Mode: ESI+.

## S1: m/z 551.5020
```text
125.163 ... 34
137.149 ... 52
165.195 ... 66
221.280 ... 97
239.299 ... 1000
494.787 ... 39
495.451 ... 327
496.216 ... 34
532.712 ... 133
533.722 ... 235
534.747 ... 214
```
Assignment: Tentative composition C35H67O4+. This scan alone may not settle the call. Retention 61.6 min.

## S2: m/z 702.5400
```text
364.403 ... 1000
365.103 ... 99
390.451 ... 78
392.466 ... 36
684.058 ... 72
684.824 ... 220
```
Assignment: Ion formula C39H77NO7P+; adduct and structure open. This scan alone may not settle the call. Retention 61.6 min.

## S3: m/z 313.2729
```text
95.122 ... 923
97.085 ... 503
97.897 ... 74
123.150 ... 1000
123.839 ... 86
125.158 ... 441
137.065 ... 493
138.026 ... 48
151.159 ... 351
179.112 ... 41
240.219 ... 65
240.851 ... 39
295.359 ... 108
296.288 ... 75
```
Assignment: Ion formula C19H37O3+; adduct and structure open. This scan alone may not settle the call. Much of the strong signal is not assigned to this ion. Retention 61.6 min.

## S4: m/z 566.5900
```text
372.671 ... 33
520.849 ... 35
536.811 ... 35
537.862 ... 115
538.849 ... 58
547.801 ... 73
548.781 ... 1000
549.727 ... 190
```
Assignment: Tentative composition C37H76NO2+. This scan alone may not settle the call. Retention 61.9 min.

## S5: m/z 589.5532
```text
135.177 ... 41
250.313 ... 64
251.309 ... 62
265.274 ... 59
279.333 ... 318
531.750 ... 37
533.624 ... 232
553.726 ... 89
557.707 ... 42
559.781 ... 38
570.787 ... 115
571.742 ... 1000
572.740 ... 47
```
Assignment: Ion formula C39H73O3+; adduct and structure open. This scan alone may not settle the call. Much of the strong signal is not assigned to this ion. Retention 61.1 min.

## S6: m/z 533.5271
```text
95.086 ... 709 "C7H11+"
97.101 ... 443 "C7H13+"
109.101 ... 1000 "C8H13+"
111.117 ... 355 "C8H15+"
113.060 ... 906 "C6H9O2+"
123.080 ... 260 "C8H11O+"
123.117 ... 970 "C9H15+"
127.075 ... 266 "C7H11O2+"
137.096 ... 339 "C9H13O+"
137.132 ... 710 "C10H17+"
141.091 ... 241 "C8H13O2+"
151.112 ... 277 "C10H15O+"
151.148 ... 625 "C11H19+"
155.107 ... 375 "C9H15O2+"
165.127 ... 211 "C11H17O+"
165.163 ... 306 "C12H21+"
515.522 ... 260 "C36H67O+ (loss of H2O)"
533.526 ... 754 "C36H69O2+ (precursor)"
```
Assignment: C36H69O2+; most likely C36H68O2 as [M+H]+. No structure assigned. Confidence 0.89. Retention 61.7 min.

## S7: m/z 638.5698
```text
95.086 ... 94 "C7H11+"
264.268 ... 82 "C18H34N+"
265.268 ... 83
266.285 ... 105 "C18H36N+"
267.268 ... 267 "C18H35O+"
282.279 ... 94 "C18H36NO+"
283.263 ... 309 "C18H35O2+"
284.295 ... 191 "C18H38NO+"
296.331 ... 443 "C20H42N+"
300.289 ... 95 "C18H38NO2+"
300.325 ... 83 "C19H42NO+"
311.294 ... 315 "C20H39O2+"
323.330 ... 305 "C22H43O+"
352.393 ... 296 "C24H50N+"
354.373 ... 105 "C23H48NO+"
410.400 ... 91 "C26H52NO2+"
424.413 ... 208 "C27H54NO2+"
620.638 ... 1000
```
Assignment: Ion formula C39H76NO5+; adduct and structure open. Confidence 0.94. Retention 62.0 min.

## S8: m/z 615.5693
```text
93.070 ... 378 "C7H9+"
95.086 ... 1000 "C7H11+"
97.101 ... 478 "C7H13+"
109.101 ... 883 "C8H13+"
121.101 ... 663 "C9H13+"
123.117 ... 479 "C9H15+"
135.117 ... 427 "C10H15+"
264.269 ... 644
265.272 ... 387
279.268 ... 796 "C19H35O+"
307.299 ... 423 "C21H39O+"
353.397 ... 493
372.375 ... 355 "C27H48+•"
399.402 ... 687
400.406 ... 726 "C29H52+•"
442.454 ... 388 "C32H58+•"
470.484 ... 541 "C34H62+•"
596.628 ... 523
```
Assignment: Tentative composition C41H75O3+. Confidence 0.51. Retention 61.7 min.
Ranked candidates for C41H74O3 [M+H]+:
- CCCCCC=CCC=CCCCCCCCCC1(CCCCCCCCC=CCC=CCCCCC)OCC(CCO)O1 (0.38)
- not listed (0.62)

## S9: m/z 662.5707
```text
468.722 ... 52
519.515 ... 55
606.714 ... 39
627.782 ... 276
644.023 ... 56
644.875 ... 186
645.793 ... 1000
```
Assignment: Ion formula C41H76NO5+; adduct and structure open. This scan alone may not settle the call. Much of the strong signal is not assigned to this ion. Retention 61.8 min.

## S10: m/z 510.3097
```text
132.081 ... 306 "C9H10N+"
136.039 ... 113 "C7H6NO2+"
248.164 ... 459 "C15H22NO2+"
300.326 ... 24
398.186 ... 66 "C25H24N3O2+"
510.311 ... 1000 "C33H40N3O2+ (precursor)"
```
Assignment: [M+H]+ of C33H39N3O2, probably Cyasorb, CCCCCCCCOc1ccc(-c2nc(-c3ccc(C)cc3C)nc(-c3ccc(C)cc3C)n2)c(O)c1. Likely class: Phenol ethers. Confidence 0.82. Retention 61.6 min.
Ranked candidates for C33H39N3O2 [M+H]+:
- Cyasorb, CCCCCCCCOc1ccc(-c2nc(-c3ccc(C)cc3C)nc(-c3ccc(C)cc3C)n2)c(O)c1 (0.82)
- CCCCC(CC)COc1ccc(-c2nc(-c3ccc(C)cc3C)nc(-c3ccc(C)cc3C)n2)c(O)c1 (0.03)
- not listed (0.15)

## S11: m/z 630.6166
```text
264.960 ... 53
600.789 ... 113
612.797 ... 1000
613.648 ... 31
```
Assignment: Ion formula C42H80NO2+; adduct and structure open. This scan alone may not settle the call. Much of the strong signal is not assigned to this ion. Retention 61.9 min.

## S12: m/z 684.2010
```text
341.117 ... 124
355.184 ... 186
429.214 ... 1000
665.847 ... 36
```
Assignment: Likely siloxane background ion. This scan alone may not settle the call. Confidence 0.93. Retention 61.6 min.

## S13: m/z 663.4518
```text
439.202 ... 109 "C26H32O4P+"
495.265 ... 882 "C30H40O4P+"
551.328 ... 1000 "C34H48O4P+"
607.390 ... 679 "C38H56O4P+ (loss of C4H8)"
663.453 ... 249 "C42H64O4P+ (precursor)"
```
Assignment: [M+H]+ of C42H63O4P, probably Tris(2,4-di-tert-butylphenyl)phosphate, CC(C)(C)c1ccc(OP(=O)(Oc2ccc(C(C)(C)C)cc2C(C)(C)C)Oc2ccc(C(C)(C)C)cc2C(C)(C)C)c(C(C)(C)C)c1. Likely class: Organic phosphoric acids and derivatives. Confidence 0.80. Retention 61.2 min.
Ranked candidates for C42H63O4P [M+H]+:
- Tris(2,4-di-tert-butylphenyl)phosphate, CC(C)(C)c1ccc(OP(=O)(Oc2ccc(C(C)(C)C)cc2C(C)(C)C)Oc2ccc(C(C)(C)C)cc2C(C)(C)C)c(C(C)(C)C)c1 (0.80)
- tris(3,5-ditert-butylphenyl) phosphate, CC(C)(C)c1cc(OP(=O)(Oc2cc(C(C)(C)C)cc(C(C)(C)C)c2)Oc2cc(C(C)(C)C)cc(C(C)(C)C)c2)cc(C(C)(C)C)c1 (0.04)
- not listed (0.16)

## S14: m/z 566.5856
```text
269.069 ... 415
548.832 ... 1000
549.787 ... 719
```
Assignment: Tentative composition C37H76NO2+. Retention 61.2 min.

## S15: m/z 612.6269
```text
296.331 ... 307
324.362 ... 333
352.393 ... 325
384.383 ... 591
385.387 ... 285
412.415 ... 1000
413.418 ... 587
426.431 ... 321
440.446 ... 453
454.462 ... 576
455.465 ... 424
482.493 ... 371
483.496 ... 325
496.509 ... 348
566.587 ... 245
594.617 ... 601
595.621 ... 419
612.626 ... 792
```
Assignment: Mass differences fit H2O to 594.617, C2H6O to 566.587. Tentative formulas, best first: C39H82NO3+ (score 0.69, explains 63%). Top candidate: [M+H]+ of C39H81NO3. Assuming C39H82NO3+: peaks explained: 594.617 C39H80NO2+, 566.587 C37H76NO2+, 496.509 C32H66NO2+, 482.493 C31H64NO2+, 454.462 C29H60NO2+, 440.446 C28H58NO2+, 426.431 C27H56NO2+, 412.415 C26H54NO2+, 384.383 C24H50NO2+, 352.393 C24H50N+, 324.362 C22H46N+, 296.331 C20H42N+. Retention 61.3 min.

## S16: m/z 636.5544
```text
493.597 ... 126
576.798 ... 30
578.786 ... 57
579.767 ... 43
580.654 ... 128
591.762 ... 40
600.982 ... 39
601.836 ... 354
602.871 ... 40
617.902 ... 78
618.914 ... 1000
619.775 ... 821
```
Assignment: Tentative composition C39H74NO5+. This scan alone may not settle the call. Retention 61.6 min.

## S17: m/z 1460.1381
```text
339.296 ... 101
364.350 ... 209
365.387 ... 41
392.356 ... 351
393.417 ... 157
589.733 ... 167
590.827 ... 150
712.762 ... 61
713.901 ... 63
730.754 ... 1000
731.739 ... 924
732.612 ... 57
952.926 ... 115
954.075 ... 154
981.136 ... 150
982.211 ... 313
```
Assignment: Tentative composition C82H161N2O14P2+. Another ion of the same compound would help confirm this. Much of the strong signal is not assigned to this ion. Retention 61.2 min.

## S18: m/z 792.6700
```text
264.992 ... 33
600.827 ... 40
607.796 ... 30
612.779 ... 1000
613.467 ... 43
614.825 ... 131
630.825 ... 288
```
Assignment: Ion formula C48H90NO7+; adduct and structure open. This scan alone may not settle the call. Much of the strong signal is not assigned to this ion. Retention 61.9 min.

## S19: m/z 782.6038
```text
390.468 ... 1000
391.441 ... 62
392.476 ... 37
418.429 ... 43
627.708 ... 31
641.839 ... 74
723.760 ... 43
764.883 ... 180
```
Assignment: Tentative composition C45H85NO7P+. This scan alone may not settle the call. Much of the strong signal is not assigned to this ion. Retention 61.7 min.

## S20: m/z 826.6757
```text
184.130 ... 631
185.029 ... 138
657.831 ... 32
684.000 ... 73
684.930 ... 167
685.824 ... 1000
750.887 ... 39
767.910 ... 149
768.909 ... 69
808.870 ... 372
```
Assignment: Tentative composition C48H92NO9+. Much of the strong signal is not assigned to this ion. Retention 61.2 min.

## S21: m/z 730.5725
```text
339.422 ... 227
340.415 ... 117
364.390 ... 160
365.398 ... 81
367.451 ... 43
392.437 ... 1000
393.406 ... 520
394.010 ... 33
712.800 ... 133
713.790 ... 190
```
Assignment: Tentative composition C41H81NO7P+. This scan alone may not settle the call. Retention 62.0 min.

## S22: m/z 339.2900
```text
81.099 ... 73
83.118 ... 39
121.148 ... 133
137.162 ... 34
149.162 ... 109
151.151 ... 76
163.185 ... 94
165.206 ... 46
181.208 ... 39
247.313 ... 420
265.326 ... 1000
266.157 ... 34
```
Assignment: Ion formula C21H39O3+; adduct and structure open. This scan alone may not settle the call. Much of the strong signal is not assigned to this ion. Retention 61.8 min.

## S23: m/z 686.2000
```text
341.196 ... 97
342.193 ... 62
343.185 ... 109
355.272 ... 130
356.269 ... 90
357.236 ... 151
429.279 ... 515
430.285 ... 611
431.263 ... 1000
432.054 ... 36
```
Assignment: Likely siloxane background ion. This scan alone may not settle the call. Confidence 0.93. Retention 61.7 min.

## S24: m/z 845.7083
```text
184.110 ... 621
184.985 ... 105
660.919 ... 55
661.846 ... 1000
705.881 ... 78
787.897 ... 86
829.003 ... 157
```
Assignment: Tentative composition C48H98N2O7P+. This scan alone may not settle the call. Much of the strong signal is not assigned to this ion. Retention 61.3 min.

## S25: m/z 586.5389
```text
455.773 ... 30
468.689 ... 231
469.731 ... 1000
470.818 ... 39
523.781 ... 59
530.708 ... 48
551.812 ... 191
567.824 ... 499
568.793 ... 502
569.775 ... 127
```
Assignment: Tentative composition C35H72NO5+. This scan alone may not settle the call. Much of the strong signal is not assigned to this ion. Retention 61.6 min.

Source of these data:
Organism: Homo sapiens
MS platform: LTQ Orbitrap Velos
Material: primary human airway epithelial cells
Time: 24 h
Treatment: icMERS-CoV infection
Method: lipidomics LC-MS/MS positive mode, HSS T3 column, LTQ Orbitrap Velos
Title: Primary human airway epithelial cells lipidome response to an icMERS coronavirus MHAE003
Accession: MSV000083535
